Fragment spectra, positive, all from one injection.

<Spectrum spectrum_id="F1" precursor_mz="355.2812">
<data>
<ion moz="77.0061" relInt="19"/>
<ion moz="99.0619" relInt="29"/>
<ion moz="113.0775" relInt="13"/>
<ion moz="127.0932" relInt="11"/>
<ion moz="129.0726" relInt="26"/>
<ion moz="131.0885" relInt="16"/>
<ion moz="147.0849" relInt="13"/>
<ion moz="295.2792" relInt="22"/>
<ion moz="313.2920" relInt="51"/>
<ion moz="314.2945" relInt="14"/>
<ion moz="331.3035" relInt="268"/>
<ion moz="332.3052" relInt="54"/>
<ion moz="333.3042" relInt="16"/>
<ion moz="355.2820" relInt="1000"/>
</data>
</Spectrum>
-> The ion is C19H40NaO4+. This ion alone may not settle the call. Eluted at 404 s.

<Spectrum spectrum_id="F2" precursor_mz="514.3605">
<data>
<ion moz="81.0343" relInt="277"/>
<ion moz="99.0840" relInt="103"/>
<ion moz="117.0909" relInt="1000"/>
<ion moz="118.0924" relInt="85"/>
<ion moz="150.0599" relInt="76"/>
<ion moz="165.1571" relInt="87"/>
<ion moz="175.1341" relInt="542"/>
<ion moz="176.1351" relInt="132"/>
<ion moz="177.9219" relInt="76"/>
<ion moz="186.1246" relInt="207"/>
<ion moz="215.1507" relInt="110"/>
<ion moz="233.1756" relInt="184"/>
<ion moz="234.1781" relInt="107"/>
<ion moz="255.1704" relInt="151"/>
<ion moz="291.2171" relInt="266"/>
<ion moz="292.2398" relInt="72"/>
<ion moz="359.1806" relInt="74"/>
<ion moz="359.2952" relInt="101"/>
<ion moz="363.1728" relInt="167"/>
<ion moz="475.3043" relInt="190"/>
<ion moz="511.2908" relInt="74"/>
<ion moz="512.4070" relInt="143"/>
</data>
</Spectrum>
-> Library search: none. No confident formula. Fragments with one fitting formula: 81.0343 C5H5O+. Eluted at 409 s.

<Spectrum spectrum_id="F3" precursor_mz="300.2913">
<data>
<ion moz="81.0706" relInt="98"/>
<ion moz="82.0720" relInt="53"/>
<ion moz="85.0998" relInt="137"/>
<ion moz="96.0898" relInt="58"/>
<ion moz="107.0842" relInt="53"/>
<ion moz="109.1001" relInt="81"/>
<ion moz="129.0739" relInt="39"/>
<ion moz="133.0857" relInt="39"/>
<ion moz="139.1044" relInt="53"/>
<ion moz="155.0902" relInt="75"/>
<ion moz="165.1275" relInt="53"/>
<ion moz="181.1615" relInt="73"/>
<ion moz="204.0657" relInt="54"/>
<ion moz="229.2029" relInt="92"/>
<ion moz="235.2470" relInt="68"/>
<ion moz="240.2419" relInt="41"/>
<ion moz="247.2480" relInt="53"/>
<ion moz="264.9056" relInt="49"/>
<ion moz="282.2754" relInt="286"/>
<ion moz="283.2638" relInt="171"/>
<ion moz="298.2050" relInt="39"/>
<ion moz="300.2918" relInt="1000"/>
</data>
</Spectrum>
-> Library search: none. No confident formula. Mass differences fit NH3 to 283.2638. Fragments with one fitting formula: 81.0706 C6H9+. Eluted at 404 s.

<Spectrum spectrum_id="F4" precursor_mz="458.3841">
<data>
<ion moz="83.0863" relInt="140" label="C6H11+"/>
<ion moz="100.1127" relInt="42" label="C6H14N+"/>
<ion moz="118.1226" relInt="312" label="C6H16NO+"/>
<ion moz="270.2425" relInt="1000" label="C16H32NO2+ (C10H20O3 lost)"/>
<ion moz="271.2475" relInt="168"/>
<ion moz="288.2567" relInt="184"/>
<ion moz="289.2575" relInt="50"/>
<ion moz="458.3838" relInt="260" label="C26H52NO5+ precursor"/>
</data>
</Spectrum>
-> Ion formula probably C26H52NO5+. This scan alone may not settle the call. Eluted at 413 s.

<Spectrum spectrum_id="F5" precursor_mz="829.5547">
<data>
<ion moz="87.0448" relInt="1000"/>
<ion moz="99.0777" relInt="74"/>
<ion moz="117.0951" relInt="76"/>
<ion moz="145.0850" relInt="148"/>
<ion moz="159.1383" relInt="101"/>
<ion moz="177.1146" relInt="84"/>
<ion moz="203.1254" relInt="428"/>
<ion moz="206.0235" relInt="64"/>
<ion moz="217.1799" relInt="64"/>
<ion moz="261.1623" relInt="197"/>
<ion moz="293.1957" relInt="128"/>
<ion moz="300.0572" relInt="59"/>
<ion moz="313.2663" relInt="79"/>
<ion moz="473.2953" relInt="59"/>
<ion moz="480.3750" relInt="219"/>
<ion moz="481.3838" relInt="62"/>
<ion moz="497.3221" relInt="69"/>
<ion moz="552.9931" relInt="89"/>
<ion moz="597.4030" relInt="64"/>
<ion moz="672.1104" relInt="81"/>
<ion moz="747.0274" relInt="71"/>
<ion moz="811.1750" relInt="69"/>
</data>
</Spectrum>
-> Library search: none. No confident formula. Fragments with one fitting formula: 159.1383 C9H19O2+, 87.0448 C4H7O2+. Eluted at 417 s.

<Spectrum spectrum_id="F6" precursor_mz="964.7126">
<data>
<ion moz="115.0767" relInt="62"/>
<ion moz="117.0913" relInt="420" label="C6H13O2+"/>
<ion moz="175.1329" relInt="294" label="C9H19O3+"/>
<ion moz="184.0993" relInt="35"/>
<ion moz="224.1361" relInt="31"/>
<ion moz="231.1588" relInt="33" label="C12H23O4+"/>
<ion moz="233.1765" relInt="182" label="C15H23NO+•"/>
<ion moz="244.2099" relInt="44"/>
<ion moz="279.2347" relInt="33"/>
<ion moz="407.3057" relInt="63"/>
<ion moz="445.2769" relInt="56" label="C23H41O8+"/>
<ion moz="469.1615" relInt="33"/>
<ion moz="530.3234" relInt="33"/>
<ion moz="615.4257" relInt="39"/>
<ion moz="637.5433" relInt="38"/>
<ion moz="708.5017" relInt="36"/>
<ion moz="777.5066" relInt="64"/>
<ion moz="945.2562" relInt="33"/>
<ion moz="947.6802" relInt="69" label="C48H99O17+ (NH3 lost)"/>
<ion moz="948.4614" relInt="35"/>
<ion moz="949.7101" relInt="62"/>
<ion moz="964.7228" relInt="1000" label="C48H102NO17+ precursor"/>
</data>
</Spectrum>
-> The ion is C48H102NO17+. Class: Organooxygen compounds. This scan alone may not settle the call. Eluted at 396 s.

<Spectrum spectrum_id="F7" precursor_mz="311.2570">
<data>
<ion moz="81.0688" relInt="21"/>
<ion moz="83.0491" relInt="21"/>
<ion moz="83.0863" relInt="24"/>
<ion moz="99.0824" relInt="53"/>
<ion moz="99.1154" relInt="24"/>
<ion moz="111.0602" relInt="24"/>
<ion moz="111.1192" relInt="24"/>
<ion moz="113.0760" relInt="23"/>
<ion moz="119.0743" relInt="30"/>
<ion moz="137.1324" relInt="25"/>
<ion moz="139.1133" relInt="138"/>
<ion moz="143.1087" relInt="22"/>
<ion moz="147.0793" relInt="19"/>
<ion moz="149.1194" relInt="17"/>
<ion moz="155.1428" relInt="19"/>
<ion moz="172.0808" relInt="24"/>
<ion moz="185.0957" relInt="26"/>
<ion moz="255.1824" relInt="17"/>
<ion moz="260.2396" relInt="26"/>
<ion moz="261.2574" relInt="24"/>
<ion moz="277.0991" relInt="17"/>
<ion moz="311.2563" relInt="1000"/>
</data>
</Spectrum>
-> Ion formula probably C19H35O3+. This scan alone may not settle the call. Eluted at 415 s.

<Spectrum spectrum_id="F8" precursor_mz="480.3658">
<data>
<ion moz="85.1009" relInt="16" label="C6H13+"/>
<ion moz="89.0606" relInt="43"/>
<ion moz="133.0861" relInt="72"/>
<ion moz="143.1086" relInt="14"/>
<ion moz="177.1104" relInt="28"/>
<ion moz="221.1333" relInt="8"/>
<ion moz="239.1476" relInt="18"/>
<ion moz="243.2935" relInt="8"/>
<ion moz="273.1442" relInt="9"/>
<ion moz="283.1743" relInt="156"/>
<ion moz="284.1806" relInt="11"/>
<ion moz="292.2231" relInt="96" label="C16H31NNaO2+ (C10H20O3 lost)"/>
<ion moz="293.2301" relInt="20" label="C15H33O5+ (C11H18NNa lost)"/>
<ion moz="301.0795" relInt="10"/>
<ion moz="307.3812" relInt="8"/>
<ion moz="397.3495" relInt="8"/>
<ion moz="424.3645" relInt="9"/>
<ion moz="436.2452" relInt="9"/>
<ion moz="442.3718" relInt="10"/>
<ion moz="465.3792" relInt="106"/>
<ion moz="466.3853" relInt="29"/>
<ion moz="480.3666" relInt="1000" label="C26H51NNaO5+ precursor"/>
</data>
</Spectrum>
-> Ion formula probably C26H51NNaO5+. This ion alone may not settle the call. Eluted at 413 s.

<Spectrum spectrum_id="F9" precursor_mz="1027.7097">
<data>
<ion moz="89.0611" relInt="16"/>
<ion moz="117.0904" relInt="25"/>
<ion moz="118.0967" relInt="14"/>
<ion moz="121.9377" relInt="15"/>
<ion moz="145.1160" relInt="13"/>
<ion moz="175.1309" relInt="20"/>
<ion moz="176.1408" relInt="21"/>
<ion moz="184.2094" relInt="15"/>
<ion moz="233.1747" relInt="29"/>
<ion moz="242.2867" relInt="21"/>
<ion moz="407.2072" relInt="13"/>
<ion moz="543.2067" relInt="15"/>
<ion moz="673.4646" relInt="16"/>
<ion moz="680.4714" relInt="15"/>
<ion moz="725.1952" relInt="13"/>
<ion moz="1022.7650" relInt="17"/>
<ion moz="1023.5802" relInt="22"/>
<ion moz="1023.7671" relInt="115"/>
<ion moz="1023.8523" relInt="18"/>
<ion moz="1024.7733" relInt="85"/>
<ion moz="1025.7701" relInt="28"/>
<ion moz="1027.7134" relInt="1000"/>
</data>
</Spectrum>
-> Ion formula probably C51H104NaO18+. This ion alone may not settle the call. Eluted at 409 s.

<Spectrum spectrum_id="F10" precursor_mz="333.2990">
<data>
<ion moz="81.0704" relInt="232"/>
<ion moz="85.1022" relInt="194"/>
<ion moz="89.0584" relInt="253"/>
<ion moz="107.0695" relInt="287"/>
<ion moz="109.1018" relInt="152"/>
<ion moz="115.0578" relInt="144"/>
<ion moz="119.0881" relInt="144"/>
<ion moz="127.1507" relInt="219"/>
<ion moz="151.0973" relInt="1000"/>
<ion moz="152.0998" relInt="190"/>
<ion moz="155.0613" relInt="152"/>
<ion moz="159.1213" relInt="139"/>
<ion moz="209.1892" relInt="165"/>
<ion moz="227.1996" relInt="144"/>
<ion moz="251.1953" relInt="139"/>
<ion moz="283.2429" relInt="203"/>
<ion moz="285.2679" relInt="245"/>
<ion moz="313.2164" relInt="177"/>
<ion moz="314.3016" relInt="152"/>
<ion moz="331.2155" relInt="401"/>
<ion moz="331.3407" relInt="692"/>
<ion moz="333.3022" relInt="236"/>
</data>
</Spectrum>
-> The ion is C19H41O4+. This scan alone may not settle the call. Eluted at 402 s.

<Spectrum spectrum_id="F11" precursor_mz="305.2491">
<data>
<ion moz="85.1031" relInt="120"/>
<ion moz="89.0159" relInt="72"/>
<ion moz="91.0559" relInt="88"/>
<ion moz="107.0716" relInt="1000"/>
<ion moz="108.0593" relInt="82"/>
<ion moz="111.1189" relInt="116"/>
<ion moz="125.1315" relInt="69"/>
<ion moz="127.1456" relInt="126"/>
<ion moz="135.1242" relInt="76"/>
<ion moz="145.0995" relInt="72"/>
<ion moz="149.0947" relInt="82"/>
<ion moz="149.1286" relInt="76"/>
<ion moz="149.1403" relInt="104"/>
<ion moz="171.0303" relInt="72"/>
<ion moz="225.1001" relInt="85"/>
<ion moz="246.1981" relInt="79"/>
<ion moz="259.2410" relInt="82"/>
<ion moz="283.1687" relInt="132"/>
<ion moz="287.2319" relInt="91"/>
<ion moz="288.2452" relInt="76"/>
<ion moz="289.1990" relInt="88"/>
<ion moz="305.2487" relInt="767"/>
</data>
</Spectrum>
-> Ion formula probably C20H33O2+. The call may need more than this one scan. Some main peaks are unassigned, so the spectrum may be mixed. Eluted at 413 s.

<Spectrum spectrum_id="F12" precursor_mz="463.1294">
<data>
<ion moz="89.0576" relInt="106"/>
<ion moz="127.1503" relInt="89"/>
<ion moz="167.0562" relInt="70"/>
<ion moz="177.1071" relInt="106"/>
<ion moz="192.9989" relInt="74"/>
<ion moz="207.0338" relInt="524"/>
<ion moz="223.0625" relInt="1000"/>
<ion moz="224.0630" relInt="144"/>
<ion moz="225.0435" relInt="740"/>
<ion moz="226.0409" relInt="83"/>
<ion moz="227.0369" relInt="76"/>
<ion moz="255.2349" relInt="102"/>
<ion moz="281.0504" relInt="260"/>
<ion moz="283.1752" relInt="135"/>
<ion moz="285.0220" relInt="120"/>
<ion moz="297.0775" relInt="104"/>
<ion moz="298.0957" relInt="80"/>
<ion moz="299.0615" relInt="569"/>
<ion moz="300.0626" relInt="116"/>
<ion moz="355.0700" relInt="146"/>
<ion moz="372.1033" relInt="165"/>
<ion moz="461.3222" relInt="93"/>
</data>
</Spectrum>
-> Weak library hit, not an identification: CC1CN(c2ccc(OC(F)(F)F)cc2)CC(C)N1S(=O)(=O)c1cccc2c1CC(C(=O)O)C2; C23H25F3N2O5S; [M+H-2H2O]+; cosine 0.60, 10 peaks. No confident formula. Eluted at 419 s.

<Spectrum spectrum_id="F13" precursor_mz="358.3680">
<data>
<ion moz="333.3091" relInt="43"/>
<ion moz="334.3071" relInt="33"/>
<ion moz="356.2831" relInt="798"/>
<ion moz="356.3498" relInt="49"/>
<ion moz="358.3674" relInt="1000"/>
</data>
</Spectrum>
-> Ion formula probably C22H48NO2+. Eluted at 414 s.

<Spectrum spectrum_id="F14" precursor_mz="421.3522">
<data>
<ion moz="89.0599" relInt="357"/>
<ion moz="99.1170" relInt="110" label="C7H15+"/>
<ion moz="127.1487" relInt="64" label="C9H19+"/>
<ion moz="133.0850" relInt="315"/>
<ion moz="134.0907" relInt="63"/>
<ion moz="139.0663" relInt="63"/>
<ion moz="177.1105" relInt="118"/>
<ion moz="195.1292" relInt="53"/>
<ion moz="221.1473" relInt="86"/>
<ion moz="225.9130" relInt="45"/>
<ion moz="239.1035" relInt="45"/>
<ion moz="239.1496" relInt="1000" label="C10H23O6+ (C13H26 lost)"/>
<ion moz="240.1493" relInt="143"/>
<ion moz="241.1529" relInt="44"/>
<ion moz="343.3011" relInt="90"/>
<ion moz="363.1743" relInt="48"/>
<ion moz="385.3165" relInt="51"/>
<ion moz="403.2929" relInt="76"/>
<ion moz="419.0772" relInt="56"/>
<ion moz="419.2750" relInt="80"/>
<ion moz="419.3209" relInt="45"/>
<ion moz="421.3495" relInt="194" label="C23H49O6+ precursor"/>
</data>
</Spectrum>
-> Ion C23H49O6+, likely [M+H]+ of C23H48O6; structure open. Class: Organooxygen compounds. Eluted at 405 s.
Structure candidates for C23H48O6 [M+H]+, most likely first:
2-[2-[2-[2-(2-tridecoxyethoxy)ethoxy]ethoxy]ethoxy]ethanol, CCCCCCCCCCCCCOCCOCCOCCOCCOCCO (11%)
CC(C)CCCCCCCCCCOCCOCCOCCOCCOCCO (3%)
none of these (86%)

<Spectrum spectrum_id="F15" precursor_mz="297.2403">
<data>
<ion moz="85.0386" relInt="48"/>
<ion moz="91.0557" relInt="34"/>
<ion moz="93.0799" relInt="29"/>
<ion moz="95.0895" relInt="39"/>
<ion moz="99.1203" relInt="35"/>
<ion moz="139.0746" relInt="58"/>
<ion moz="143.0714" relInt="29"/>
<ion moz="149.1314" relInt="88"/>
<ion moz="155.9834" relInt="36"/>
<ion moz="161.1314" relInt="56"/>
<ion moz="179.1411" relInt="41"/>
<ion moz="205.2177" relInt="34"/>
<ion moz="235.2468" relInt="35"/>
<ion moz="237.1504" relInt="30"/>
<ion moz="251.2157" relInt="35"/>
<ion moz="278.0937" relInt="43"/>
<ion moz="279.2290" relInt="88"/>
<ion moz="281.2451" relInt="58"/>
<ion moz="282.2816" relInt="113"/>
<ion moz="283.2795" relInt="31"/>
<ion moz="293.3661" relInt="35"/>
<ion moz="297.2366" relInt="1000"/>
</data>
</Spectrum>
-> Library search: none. No confident formula. Mass differences fit H2O to 279.2290. Fragments with one fitting formula: 149.1314 C11H17+, 85.0386 C3H5N2O+. Eluted at 400 s.

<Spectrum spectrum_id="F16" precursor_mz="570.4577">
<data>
<ion moz="83.0849" relInt="31" label="C6H11+"/>
<ion moz="85.0980" relInt="44"/>
<ion moz="89.0597" relInt="265" label="C4H9O2+"/>
<ion moz="90.0638" relInt="28"/>
<ion moz="133.0869" relInt="278"/>
<ion moz="134.0923" relInt="37"/>
<ion moz="177.1148" relInt="284" label="C11H15NO+•"/>
<ion moz="181.1918" relInt="48"/>
<ion moz="183.2133" relInt="31"/>
<ion moz="221.1469" relInt="36"/>
<ion moz="242.2877" relInt="177"/>
<ion moz="243.2855" relInt="31"/>
<ion moz="265.1721" relInt="31"/>
<ion moz="282.1774" relInt="36"/>
<ion moz="284.2938" relInt="37" label="C18H38NO+"/>
<ion moz="315.2933" relInt="54"/>
<ion moz="327.2007" relInt="71" label="C14H31O8+"/>
<ion moz="371.2264" relInt="95" label="C16H35O9+ (C13H29N lost)"/>
<ion moz="372.2342" relInt="66"/>
<ion moz="553.4297" relInt="547" label="C29H61O9+ (NH3 lost)"/>
<ion moz="554.4355" relInt="160"/>
<ion moz="570.4554" relInt="1000" label="C29H64NO9+ precursor"/>
</data>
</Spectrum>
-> Ion formula probably C29H64NO9+. This scan alone may not settle the call. Eluted at 403 s.

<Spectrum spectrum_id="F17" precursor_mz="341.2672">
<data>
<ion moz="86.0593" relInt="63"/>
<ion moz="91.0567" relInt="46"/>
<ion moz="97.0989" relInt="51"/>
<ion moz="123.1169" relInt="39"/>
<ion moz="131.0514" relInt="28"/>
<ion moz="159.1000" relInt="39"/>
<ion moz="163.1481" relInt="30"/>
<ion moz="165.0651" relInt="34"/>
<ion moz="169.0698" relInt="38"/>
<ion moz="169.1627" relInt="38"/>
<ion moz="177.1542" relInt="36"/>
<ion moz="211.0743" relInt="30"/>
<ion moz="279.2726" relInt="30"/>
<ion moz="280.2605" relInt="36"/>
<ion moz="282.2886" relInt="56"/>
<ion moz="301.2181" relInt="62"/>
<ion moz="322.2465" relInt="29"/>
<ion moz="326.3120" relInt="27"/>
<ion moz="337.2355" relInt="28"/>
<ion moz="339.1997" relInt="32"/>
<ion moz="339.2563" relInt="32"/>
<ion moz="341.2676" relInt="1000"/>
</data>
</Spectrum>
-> Ion formula probably C20H37O4+. This scan alone may not settle the call. Eluted at 400 s.

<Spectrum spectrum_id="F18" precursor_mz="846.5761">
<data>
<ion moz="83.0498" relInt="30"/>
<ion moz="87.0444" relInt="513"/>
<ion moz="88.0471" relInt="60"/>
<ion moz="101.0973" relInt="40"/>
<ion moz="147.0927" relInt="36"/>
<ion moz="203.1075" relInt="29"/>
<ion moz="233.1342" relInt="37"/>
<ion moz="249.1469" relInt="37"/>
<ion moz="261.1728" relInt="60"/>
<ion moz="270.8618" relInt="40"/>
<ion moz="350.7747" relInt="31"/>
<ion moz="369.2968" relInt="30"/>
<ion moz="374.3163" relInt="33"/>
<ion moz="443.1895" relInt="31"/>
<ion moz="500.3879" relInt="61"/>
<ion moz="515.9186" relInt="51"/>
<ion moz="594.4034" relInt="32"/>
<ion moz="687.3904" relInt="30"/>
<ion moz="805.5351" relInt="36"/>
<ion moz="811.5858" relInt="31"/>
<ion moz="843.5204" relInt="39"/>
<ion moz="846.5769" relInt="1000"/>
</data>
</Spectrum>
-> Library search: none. No confident formula. Fragments with one fitting formula: 87.0444 C4H7O2+, 83.0498 C5H7O+. Eluted at 416 s.

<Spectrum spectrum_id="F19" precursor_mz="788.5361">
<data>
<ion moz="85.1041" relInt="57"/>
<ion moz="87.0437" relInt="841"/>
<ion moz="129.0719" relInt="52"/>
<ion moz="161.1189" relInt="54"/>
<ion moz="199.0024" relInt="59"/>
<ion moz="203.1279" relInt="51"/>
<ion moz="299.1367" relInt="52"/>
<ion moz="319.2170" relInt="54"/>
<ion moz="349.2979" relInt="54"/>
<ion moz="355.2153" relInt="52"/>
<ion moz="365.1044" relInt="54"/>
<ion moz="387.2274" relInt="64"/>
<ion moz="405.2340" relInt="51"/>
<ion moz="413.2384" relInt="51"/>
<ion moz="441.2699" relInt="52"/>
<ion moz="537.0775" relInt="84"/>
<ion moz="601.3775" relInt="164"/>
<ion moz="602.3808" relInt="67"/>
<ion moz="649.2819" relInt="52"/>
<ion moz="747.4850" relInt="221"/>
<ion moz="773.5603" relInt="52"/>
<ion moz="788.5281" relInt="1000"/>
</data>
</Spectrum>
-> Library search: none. No confident formula. Fragments with one fitting formula: 87.0437 C4H7O2+. Eluted at 402 s.

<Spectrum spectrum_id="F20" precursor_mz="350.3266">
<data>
<ion moz="89.0606" relInt="276"/>
<ion moz="151.0963" relInt="1000" label="C6H15O4+ (C13H29N lost)"/>
<ion moz="183.2127" relInt="61"/>
<ion moz="333.3011" relInt="307" label="C19H41O4+ (NH3 lost)"/>
<ion moz="334.3033" relInt="54"/>
</data>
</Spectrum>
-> Ion C19H44NO4+, likely [M+NH4]+ of C19H40O4; structure open. This scan alone may not settle the call. Eluted at 408 s.
Structure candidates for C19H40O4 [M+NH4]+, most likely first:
2-[2-(2-tridecoxyethoxy)ethoxy]ethanol, CCCCCCCCCCCCCOCCOCCOCCO (39%)
none of these (61%)

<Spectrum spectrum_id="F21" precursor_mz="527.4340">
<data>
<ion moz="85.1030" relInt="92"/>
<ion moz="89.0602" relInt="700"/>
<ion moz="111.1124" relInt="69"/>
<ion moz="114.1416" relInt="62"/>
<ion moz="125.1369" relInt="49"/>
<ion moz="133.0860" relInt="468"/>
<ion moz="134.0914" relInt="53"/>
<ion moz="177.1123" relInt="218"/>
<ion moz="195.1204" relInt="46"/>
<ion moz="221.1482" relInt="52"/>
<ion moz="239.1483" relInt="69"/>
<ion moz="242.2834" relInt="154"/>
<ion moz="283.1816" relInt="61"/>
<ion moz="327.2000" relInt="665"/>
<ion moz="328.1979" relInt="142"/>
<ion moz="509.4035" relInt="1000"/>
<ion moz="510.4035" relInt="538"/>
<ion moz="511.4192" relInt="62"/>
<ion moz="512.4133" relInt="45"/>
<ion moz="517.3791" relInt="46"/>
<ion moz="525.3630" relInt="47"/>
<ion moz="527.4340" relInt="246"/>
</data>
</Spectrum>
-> Ion C27H60NO8+, likely [M+NH4]+ of C27H56O8; structure open. The selected precursor is its M+1 isotope peak. Eluted at 401 s.

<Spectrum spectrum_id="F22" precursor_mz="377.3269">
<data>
<ion moz="85.1015" relInt="57" label="C6H13+"/>
<ion moz="89.0604" relInt="768"/>
<ion moz="90.0617" relInt="58"/>
<ion moz="99.1178" relInt="66"/>
<ion moz="107.0691" relInt="128" label="C4H11O3+"/>
<ion moz="111.1092" relInt="42"/>
<ion moz="113.1329" relInt="113" label="C8H17+"/>
<ion moz="121.1046" relInt="45"/>
<ion moz="133.0844" relInt="351"/>
<ion moz="141.1639" relInt="41" label="C10H21+"/>
<ion moz="177.1102" relInt="171"/>
<ion moz="195.1216" relInt="1000" label="C8H19O5+ (C13H26 lost)"/>
<ion moz="196.1294" relInt="62"/>
<ion moz="227.2386" relInt="52"/>
<ion moz="335.1907" relInt="42"/>
<ion moz="375.2469" relInt="44"/>
<ion moz="375.2926" relInt="53"/>
<ion moz="377.3238" relInt="199" label="C21H45O5+ precursor"/>
</data>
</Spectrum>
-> Ion formula probably C21H45O5+. This scan alone may not settle the call. Eluted at 407 s.
Structure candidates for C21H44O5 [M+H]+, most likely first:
2-[2-[2-(2-tridecoxyethoxy)ethoxy]ethoxy]ethanol, CCCCCCCCCCCCCOCCOCCOCCOCCO (24%)
2-[2-[2-(2-tridecan-7-yloxyethoxy)ethoxy]ethoxy]ethanol, CCCCCCC(CCCCCC)OCCOCCOCCOCCO (3%)
2-[2-[2-[2-(11-methyldodecoxy)ethoxy]ethoxy]ethoxy]ethanol, CC(C)CCCCCCCCCCOCCOCCOCCOCCO (3%)
none of these (70%)

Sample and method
Acquired on: maXis
Study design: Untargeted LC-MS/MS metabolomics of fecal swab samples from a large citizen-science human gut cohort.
Run type: blank
Data set: AmericanGut3K dataset
